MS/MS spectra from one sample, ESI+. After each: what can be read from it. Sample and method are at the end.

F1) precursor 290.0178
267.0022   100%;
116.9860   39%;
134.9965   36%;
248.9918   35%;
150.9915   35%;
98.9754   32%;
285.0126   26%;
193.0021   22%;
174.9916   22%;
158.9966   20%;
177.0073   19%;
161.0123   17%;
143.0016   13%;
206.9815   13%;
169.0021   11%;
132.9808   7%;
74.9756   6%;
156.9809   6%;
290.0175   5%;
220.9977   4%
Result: Reads as metal adduct ion. Confidence 0.70. Eluted at 15.7 min.

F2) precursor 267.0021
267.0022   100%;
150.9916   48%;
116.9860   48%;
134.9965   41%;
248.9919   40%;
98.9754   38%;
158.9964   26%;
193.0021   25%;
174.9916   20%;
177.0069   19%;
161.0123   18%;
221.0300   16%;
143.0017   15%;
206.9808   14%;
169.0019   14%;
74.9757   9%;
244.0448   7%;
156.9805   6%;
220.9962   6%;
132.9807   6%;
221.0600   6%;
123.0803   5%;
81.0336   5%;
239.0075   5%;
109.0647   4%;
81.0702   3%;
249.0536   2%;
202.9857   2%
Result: Reads as metal adduct ion. Confidence 0.85. Eluted at 15.6 min.

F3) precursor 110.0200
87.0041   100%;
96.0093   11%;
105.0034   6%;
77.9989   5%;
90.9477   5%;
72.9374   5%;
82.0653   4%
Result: Probably not a sample metabolite as such: magnesium adduct ion, MgC2H4N3O+. Confidence 0.92. Eluted at 15.9 min.

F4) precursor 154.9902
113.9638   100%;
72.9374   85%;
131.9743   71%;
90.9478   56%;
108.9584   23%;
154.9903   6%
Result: Reads as inorganic or metal-containing ion. Confidence 0.80. Eluted at 15.6 min.

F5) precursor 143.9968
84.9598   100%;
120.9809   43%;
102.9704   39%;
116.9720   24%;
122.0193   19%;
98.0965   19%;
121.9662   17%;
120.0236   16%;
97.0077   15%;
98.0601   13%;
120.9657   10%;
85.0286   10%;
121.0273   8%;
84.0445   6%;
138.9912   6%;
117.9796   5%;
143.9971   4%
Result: Reads as inorganic or metal-containing ion. A better scan would help confirm this. Confidence 0.78. Eluted at 15.7 min.

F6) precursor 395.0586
233.0269   100% = C6H10NaO8+;
163.0391   44% = C9H7O3+;
395.0586   30% = precursor;
185.0211   14% = C9H6NaO3+;
145.0285   6% = C9H5O2+;
135.0440   6% = C8H7O2+;
215.0166   4% = C6H8NaO7+
Result: [M+Na]+ of C15H16O11; best candidate, uncertain: 2-O-caffeoylglucaric acid, O=C(C=Cc1ccc(O)c(O)c1)OC(C(=O)O)C(O)C(O)C(O)C(=O)O. Confidence 0.60. Eluted at 15.8 min.
Possible structures for C15H16O11 [M+Na]+ (probability): 60% 2-O-caffeoylglucaric acid, O=C(C=Cc1ccc(O)c(O)c1)OC(C(=O)O)C(O)C(O)C(O)C(=O)O | 4% O=C(C=Cc1ccc(O)c(O)c1)OC(=O)C(O)C(O)C(O)C(O)C(=O)O | 36% something else

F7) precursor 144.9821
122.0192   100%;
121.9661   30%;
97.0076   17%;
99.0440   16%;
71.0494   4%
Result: Reads as inorganic or metal-containing ion. A better scan would help confirm this. Confidence 0.78. Eluted at 15.6 min.

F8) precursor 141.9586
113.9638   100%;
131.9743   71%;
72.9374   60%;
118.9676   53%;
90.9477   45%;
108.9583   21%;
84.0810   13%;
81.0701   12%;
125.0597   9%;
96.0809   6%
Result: Reads as inorganic or metal-containing ion. Confidence 0.80. Eluted at 15.8 min.

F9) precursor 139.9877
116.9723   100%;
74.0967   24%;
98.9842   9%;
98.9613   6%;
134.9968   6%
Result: Reads as inorganic or metal-containing ion. Confidence 0.80. Eluted at 15.7 min.

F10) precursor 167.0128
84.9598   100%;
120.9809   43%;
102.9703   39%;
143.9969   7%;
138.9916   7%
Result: Reads as inorganic or metal-containing ion. Confidence 0.80. Eluted at 15.8 min.

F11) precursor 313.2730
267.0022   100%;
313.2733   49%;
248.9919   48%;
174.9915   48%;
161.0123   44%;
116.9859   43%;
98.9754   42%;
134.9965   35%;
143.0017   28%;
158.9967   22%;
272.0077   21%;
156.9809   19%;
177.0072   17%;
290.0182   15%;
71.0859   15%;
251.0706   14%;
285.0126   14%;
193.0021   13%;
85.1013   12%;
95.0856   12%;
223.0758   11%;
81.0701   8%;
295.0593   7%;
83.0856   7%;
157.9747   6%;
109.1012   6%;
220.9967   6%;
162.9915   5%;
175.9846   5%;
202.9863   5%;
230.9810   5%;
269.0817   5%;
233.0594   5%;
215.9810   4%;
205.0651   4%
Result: Best ion formula, uncertain: C19H37O3+. A better scan would help confirm this. Some main peaks are unassigned, so the spectrum may be mixed. Eluted at 15.5 min.

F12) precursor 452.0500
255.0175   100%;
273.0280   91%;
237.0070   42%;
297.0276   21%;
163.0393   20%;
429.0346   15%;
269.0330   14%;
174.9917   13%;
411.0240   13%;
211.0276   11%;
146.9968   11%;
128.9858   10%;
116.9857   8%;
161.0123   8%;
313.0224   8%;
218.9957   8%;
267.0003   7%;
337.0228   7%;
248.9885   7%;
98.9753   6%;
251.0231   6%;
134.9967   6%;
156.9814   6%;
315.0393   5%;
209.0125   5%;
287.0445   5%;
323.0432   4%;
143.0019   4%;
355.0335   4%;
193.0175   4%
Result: Reads as metal adduct ion. Confidence 0.87. Eluted at 15.6 min.

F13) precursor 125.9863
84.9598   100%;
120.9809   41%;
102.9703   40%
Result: Probably not a sample metabolite as such: calcium adduct ion, CaC3H4NO2+. Confidence 0.65. Eluted at 15.7 min.

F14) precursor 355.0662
163.0390   100% = C9H7O3+;
135.0440   15% = C8H7O2+;
145.0284   14% = C9H5O2+;
117.0334   5% = C8H5O+;
355.0661   5% = precursor
Result: C15H15O10+; most likely C15H14O10 as [M+H]+. No structure assigned. Confidence 0.72. Eluted at 15.6 min.
Possible structures (probability): 8% O=C(C=Cc1ccc(O)c(O)c1)OC1C(O)C(=O)OC1C(O)C(=O)O as [M+H]+ | 6% 2-O-caffeoylglucaric acid, O=C(C=Cc1ccc(O)c(O)c1)OC(C(=O)O)C(O)C(O)C(O)C(=O)O as [M+H-H2O]+ | 5% 2-caffeoylisocitric acid, O=C(O)CC(C(=O)O)C(OC(=O)C=Cc1ccc(O)c(O)c1)C(=O)O as [M+H]+ | 4% O=C(O)CC(CC(=O)O)(OC(=O)C=Cc1ccc(O)c(O)c1)C(=O)O as [M+H]+ | 77% something else

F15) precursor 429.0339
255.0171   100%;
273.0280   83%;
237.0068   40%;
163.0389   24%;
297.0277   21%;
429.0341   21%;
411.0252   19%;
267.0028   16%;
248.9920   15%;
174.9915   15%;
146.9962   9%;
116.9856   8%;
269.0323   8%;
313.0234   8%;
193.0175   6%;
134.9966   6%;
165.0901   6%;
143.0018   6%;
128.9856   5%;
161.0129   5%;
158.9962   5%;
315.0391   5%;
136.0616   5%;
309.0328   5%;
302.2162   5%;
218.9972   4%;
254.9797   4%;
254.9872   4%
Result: Reads as metal adduct ion. Confidence 0.57. Eluted at 15.9 min.

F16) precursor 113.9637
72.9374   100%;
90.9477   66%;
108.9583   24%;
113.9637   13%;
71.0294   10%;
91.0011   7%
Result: Probably not a sample metabolite as such: iron adduct ion, FeC2H4NO+. Confidence 0.97. Eluted at 15.7 min.

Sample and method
Organism or sample type: Solanum lycopersicum
Mass spectrometer: Q Exactive
Preparation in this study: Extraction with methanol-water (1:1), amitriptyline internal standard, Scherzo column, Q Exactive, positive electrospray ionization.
Material: Stem
Extract: methanol-water (1:1)
Method: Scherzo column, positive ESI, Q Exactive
Dataset: Tomato Endophyte Positive Mode
